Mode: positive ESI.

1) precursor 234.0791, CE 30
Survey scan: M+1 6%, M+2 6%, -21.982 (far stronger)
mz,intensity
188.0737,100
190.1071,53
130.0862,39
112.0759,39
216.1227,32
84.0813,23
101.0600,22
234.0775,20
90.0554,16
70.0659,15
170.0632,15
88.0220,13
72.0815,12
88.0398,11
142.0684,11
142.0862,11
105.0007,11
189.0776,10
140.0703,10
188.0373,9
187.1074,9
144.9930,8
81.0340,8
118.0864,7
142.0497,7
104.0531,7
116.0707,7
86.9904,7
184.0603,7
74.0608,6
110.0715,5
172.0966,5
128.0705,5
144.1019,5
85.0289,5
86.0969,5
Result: Likely formula C9H15NO4S ([M+H]+, ion C9H16NO4S+). Likely class: Carboxylic acids and derivatives. Observed at 7.1 min.
Assigned peaks: 234.0775 precursor; 190.1071 C8H16NO4+; 188.0737 C8H14NO2S+; 188.0373 C7H10NO3S+; 184.0603 C8H10NO4+; 172.0966 C8H14NO3+; 170.0632 C8H12NOS+; 144.1019 C7H14NO2+; 142.0862 C7H12NO2+; 142.0684 C7H12NS+; 142.0497 C6H8NO3+; 140.0703 C7H10NO2+; 130.0862 C6H12NO2+; 128.0705 C6H10NO2+; 118.0864 C5H12NO2+; 116.0707 C5H10NO2+; 112.0759 C6H10NO+; 105.0007 C3H5O2S+; 104.0531 C4H10NS+; 101.0600 C5H9O2+; 90.0554 C3H8NO2+; 88.0398 C3H6NO2+; 88.0220 C3H6NS+; 86.9904 C3H3OS+; 86.0969 C5H12N+; 85.0289 C4H5O2+; 84.0813 C5H10N+; 81.0340 C5H5O+; 74.0608 C3H8NO+; 72.0815 C4H10N+; 70.0659 C4H8N+

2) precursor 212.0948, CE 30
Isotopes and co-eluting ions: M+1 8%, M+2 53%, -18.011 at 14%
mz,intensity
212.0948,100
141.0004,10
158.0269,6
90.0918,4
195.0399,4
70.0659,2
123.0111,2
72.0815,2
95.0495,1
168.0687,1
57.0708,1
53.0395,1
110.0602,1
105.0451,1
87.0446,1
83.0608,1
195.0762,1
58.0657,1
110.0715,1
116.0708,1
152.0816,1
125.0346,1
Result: Ion formula probably C7H18NO4S+. Observed at 7.1 min.

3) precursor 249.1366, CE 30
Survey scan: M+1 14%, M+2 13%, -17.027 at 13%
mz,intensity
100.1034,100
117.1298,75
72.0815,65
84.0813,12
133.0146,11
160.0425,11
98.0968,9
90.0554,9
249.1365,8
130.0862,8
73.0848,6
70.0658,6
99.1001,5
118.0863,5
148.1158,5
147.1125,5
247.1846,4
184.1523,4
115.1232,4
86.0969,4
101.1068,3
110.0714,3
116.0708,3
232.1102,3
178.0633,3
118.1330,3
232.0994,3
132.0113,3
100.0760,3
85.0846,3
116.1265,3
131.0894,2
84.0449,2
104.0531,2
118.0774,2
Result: Fragments with one fitting formula: 118.0863 C5H12NO2+, 98.0968 C6H12N+, 90.0554 C3H8NO2+, 84.0813 C5H10N+, 72.0815 C4H10N+, 70.0658 C4H8N+. Observed at 7.1 min.

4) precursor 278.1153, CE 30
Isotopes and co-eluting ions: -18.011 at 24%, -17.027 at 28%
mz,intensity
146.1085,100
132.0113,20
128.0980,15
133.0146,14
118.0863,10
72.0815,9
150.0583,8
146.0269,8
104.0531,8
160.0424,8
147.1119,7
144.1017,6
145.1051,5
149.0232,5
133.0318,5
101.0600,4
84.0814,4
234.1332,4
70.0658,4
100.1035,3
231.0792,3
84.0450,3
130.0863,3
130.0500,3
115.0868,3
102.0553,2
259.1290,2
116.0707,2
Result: Fragments with one fitting formula: 118.0863 C5H12NO2+, 72.0815 C4H10N+. Observed at 7.1 min.

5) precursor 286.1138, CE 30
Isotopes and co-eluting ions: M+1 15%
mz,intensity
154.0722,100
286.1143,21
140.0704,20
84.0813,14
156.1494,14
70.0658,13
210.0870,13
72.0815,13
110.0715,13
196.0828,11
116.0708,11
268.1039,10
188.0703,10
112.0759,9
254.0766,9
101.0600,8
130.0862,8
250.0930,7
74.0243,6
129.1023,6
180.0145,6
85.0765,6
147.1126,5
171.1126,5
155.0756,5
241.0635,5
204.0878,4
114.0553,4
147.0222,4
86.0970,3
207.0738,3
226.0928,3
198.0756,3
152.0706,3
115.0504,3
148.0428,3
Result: Likely formula C10H15N5O5 ([M+H]+, ion C10H16N5O5+). Observed at 7.1 min.
Assigned peaks: 286.1143 precursor; 268.1039 C10H14N5O4+; 250.0930 C10H12N5O3+; 210.0870 C9H12N3O3+; 196.0828 C7H10N5O2+; 188.0703 C9H8N4O+•; 171.1126 C8H15N2O2+; 154.0722 C5H8N5O+; 140.0704 C7H10NO2+; 130.0862 C6H12NO2+; 129.1023 C6H13N2O+; 116.0708 C5H10NO2+; 112.0759 C6H10NO+; 110.0715 C5H8N3+; 101.0600 C5H9O2+; 85.0765 C4H9N2+; 84.0813 C5H10N+; 74.0243 C2H4NO2+; 72.0815 C4H10N+; 70.0658 C4H8N+

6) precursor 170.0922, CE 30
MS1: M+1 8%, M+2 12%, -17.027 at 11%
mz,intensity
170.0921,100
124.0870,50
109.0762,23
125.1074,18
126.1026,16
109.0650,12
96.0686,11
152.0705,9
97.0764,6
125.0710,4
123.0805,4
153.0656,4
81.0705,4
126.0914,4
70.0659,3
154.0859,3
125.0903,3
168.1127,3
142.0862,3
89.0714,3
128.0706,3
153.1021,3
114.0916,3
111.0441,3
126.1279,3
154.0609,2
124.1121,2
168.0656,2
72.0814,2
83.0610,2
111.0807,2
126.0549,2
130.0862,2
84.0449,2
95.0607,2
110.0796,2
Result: Likely formula C7H11N3O2 ([M+H]+, ion C7H12N3O2+). A better scan would help confirm this. Observed at 7.1 min.
Assigned peaks: 170.0921 precursor; 154.0609 C6H8N3O2+; 153.0656 C7H9N2O2+; 128.0706 C6H10NO2+; 126.1026 C6H12N3+; 125.0710 C6H9N2O+; 124.0870 C6H10N3+; 114.0916 C6H12NO+; 111.0441 C6H7O2+; 109.0762 C6H9N2+; 97.0764 C5H9N2+; 89.0714 C3H9N2O+; 83.0610 C4H7N2+; 81.0705 C6H9+; 72.0814 C4H10N+; 70.0659 C4H8N+
Chance of each structure for C7H11N3O2 [M+H]+: 3-methylhistidine, Cn1cncc1CC(N)C(=O)O, p=14%; 1-Methyl-L-histidine, Cn1cnc(CC(N)C(=O)O)c1, p=8%; none of these, p=78%

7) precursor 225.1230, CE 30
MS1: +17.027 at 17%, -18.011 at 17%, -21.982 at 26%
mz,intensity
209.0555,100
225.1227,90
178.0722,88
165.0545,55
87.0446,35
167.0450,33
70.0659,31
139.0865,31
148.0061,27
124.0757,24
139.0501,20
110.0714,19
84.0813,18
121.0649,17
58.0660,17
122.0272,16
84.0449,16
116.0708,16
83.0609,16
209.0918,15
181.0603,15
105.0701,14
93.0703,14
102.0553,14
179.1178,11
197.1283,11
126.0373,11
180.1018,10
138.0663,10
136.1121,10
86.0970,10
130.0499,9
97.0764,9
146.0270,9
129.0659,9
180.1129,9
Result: Ion formula probably C11H17N2O3+. The call may need more than this one scan. Observed at 7.0 min.
Assigned peaks: 225.1227 precursor; 209.0918 C10H13N2O3+; 197.1283 C10H17N2O2+; 181.0603 C8H9N2O3+; 180.1018 C10H14NO2+; 179.1178 C10H15N2O+; 167.0450 C7H7N2O3+; 165.0545 C9H9O3+; 139.0865 C7H11N2O+; 139.0501 C6H7N2O2+; 136.1121 C9H14N+; 130.0499 C5H8NO3+; 129.0659 C5H9N2O2+; 124.0757 C7H10NO+; 121.0649 C8H9O+; 116.0708 C5H10NO2+; 105.0701 C8H9+; 102.0553 C4H8NO2+; 97.0764 C5H9N2+; 93.0703 C7H9+; 87.0446 C4H7O2+; 86.0970 C5H12N+; 84.0813 C5H10N+; 84.0449 C4H6NO+; 83.0609 C4H7N2+; 70.0659 C4H8N+; 58.0660 C3H8N+

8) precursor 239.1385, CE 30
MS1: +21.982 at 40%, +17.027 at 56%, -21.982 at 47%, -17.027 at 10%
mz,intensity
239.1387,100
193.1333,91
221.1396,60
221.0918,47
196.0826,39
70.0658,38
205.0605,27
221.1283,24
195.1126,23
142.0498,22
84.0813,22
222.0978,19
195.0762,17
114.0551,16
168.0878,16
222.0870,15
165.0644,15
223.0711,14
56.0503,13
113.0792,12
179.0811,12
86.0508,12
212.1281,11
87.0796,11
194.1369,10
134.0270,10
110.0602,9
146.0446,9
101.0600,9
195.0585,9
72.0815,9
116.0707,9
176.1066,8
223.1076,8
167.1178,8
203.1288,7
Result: Ion formula probably C12H19N2O3+. The call may need more than this one scan. Observed at 7.2 min.

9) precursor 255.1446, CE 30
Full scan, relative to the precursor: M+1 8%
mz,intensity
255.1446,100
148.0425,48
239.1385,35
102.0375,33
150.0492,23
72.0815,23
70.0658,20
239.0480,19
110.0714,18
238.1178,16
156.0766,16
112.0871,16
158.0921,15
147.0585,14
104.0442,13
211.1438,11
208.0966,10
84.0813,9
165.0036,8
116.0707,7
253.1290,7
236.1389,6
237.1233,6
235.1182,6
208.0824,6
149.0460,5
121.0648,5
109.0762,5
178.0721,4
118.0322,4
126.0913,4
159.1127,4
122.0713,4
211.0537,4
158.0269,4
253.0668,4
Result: Ion formula probably C11H19N4O3+. The call may need more than this one scan. Observed at 7.2 min.

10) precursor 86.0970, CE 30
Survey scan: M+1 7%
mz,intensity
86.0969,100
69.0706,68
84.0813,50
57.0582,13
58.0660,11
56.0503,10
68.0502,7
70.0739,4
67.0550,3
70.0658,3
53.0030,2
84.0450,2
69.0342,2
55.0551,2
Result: Ion formula probably C5H12N+. Possibly formed in the source. Observed at 7.1 min.
Assigned peaks: 86.0969 precursor; 69.0706 C5H9+; 58.0660 C3H8N+; 56.0503 C3H6N+

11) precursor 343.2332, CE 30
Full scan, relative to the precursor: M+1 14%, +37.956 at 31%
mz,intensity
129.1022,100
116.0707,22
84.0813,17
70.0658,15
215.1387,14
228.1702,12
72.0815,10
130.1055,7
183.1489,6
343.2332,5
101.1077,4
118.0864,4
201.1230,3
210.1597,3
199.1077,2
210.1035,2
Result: Tentatively Lys-Val-Pro, CC(C)C(NC(=O)C(N)CCCCN)C(=O)N1CCCC1C(=O)O or a related isomer (C16H30N4O4, [M+H]+). Likely class: Carboxylic acids and derivatives. Observed at 7.0 min.
Assigned peaks: 343.2332 precursor; 228.1702 C11H22N3O2+; 215.1387 C10H19N2O3+; 183.1489 C10H19N2O+; 129.1022 C6H13N2O+; 116.0707 C5H10NO2+; 101.1077 C5H13N2+; 84.0813 C5H10N+; 72.0815 C4H10N+; 70.0658 C4H8N+
Chance of each structure for C16H30N4O4 [M+H]+: Lys-Val-Pro, CC(C)C(NC(=O)C(N)CCCCN)C(=O)N1CCCC1C(=O)O, p=68%; none of these, p=32%

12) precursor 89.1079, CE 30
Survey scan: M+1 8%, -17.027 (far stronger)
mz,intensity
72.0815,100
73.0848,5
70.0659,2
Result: Likely formula C4H12N2 ([M+H]+, ion C4H13N2+). Observed at 7.1 min.
Assigned peaks: 72.0815 C4H10N+
Chance of each structure for C4H12N2 [M+H]+: Putrescine, NCCCCN, p=11%; 1,1-Dimethylethylenediamine, CN(C)CCN, p=5%; N-Ethylethylenediamine, CCNCCN, p=3%; none of these, p=81%

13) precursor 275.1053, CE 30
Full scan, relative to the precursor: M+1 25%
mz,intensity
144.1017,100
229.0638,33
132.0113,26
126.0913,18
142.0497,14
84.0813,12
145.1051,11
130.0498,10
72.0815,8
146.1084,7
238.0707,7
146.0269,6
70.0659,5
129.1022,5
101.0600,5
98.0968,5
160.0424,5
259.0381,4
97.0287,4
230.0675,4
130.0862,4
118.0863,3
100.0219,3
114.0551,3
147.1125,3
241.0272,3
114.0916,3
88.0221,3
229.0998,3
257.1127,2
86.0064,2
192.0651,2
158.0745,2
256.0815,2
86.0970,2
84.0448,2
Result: Ion formula probably C11H19N2O4S+. This ion alone may not settle the call. Observed at 7.1 min.
Assigned peaks: 229.0638 C9H13N2O3S+; 160.0424 C6H10NO2S+; 146.0269 C5H8NO2S+; 144.1017 C7H14NO2+; 142.0497 C6H8NO3+; 132.0113 C4H6NO2S+; 130.0498 C5H8NO3+; 129.1022 C6H13N2O+; 126.0913 C7H12NO+; 101.0600 C5H9O2+; 98.0968 C6H12N+; 97.0287 C5H5O2+; 84.0813 C5H10N+; 72.0815 C4H10N+; 70.0659 C4H8N+

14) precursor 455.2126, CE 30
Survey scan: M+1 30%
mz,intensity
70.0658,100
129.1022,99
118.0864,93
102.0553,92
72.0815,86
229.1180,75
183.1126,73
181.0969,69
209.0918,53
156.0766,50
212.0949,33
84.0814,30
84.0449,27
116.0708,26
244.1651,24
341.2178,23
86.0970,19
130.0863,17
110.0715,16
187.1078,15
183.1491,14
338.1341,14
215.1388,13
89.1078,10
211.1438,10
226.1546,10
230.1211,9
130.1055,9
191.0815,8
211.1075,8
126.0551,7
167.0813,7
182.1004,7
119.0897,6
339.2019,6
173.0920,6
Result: Likely formula C20H30N4O8 ([M+H]+, ion C20H31N4O8+). Observed at 7.0 min.
Assigned peaks: 341.2178 C16H29N4O4+; 338.1341 C15H20N3O6+; 244.1651 C11H22N3O3+; 229.1180 C10H17N2O4+; 226.1546 C11H20N3O2+; 215.1388 C10H19N2O3+; 212.0949 C13H12N2O+•; 211.1438 C11H19N2O2+; 211.1075 C10H15N2O3+; 209.0918 C10H13N2O3+; 191.0815 C10H11N2O2+; 187.1078 C8H15N2O3+; 183.1491 C10H19N2O+; 183.1126 C9H15N2O2+; 181.0969 C9H13N2O2+; 173.0920 C7H13N2O3+; 167.0813 C8H11N2O2+; 156.0766 C6H10N3O2+; 130.0863 C6H12NO2+; 129.1022 C6H13N2O+; 126.0551 C6H8NO2+; 118.0864 C5H12NO2+; 116.0708 C5H10NO2+; 110.0715 C5H8N3+; 102.0553 C4H8NO2+; 89.1078 C4H13N2+; 86.0970 C5H12N+; 84.0814 C5H10N+; 84.0449 C4H6NO+; 72.0815 C4H10N+; 70.0658 C4H8N+
Chance of each structure for C20H32N4O9 [M+H-H2O]+: CC(C)C(NC(=O)C(CCC(=O)O)NC(=O)C1CCCN1C(=O)C(N)CCC(=O)O)C(=O)O (in silico), p=10%; none of these, p=90%

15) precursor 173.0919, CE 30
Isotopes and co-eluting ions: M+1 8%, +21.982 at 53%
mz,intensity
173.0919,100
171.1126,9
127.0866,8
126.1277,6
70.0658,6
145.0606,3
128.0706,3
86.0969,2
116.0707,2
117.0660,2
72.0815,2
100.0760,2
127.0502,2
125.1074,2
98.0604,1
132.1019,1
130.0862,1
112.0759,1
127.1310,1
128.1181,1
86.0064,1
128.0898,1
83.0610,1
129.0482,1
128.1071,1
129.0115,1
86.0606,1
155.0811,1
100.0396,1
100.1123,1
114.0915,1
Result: Likely formula C7H12N2O3 ([M+H]+, ion C7H13N2O3+). Observed at 7.1 min.
Assigned peaks: 173.0919 precursor; 155.0811 C7H11N2O2+; 145.0606 C5H9N2O3+; 130.0862 C6H12NO2+; 128.0706 C6H10NO2+; 127.0866 C6H11N2O+; 127.0502 C5H7N2O2+; 117.0660 C4H9N2O2+; 116.0707 C5H10NO2+; 114.0915 C6H12NO+; 112.0759 C6H10NO+; 100.0760 C5H10NO+; 100.0396 C4H6NO2+; 98.0604 C5H8NO+; 86.0969 C5H12N+; 86.0606 C4H8NO+; 83.0610 C4H7N2+; 72.0815 C4H10N+; 70.0658 C4H8N+

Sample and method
Organism: Mus musculus gut microbiota
MS platform: Thermo Q Exactive Orbitrap
Study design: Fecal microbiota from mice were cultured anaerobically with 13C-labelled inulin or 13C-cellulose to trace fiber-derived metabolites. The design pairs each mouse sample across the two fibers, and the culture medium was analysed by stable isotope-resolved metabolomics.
Run details: treatment: 13C-cellulose; method: HILIC positive mode; time: 24 h; material: culture medium of fecal microbiota; dose: 4 g/L
Dataset: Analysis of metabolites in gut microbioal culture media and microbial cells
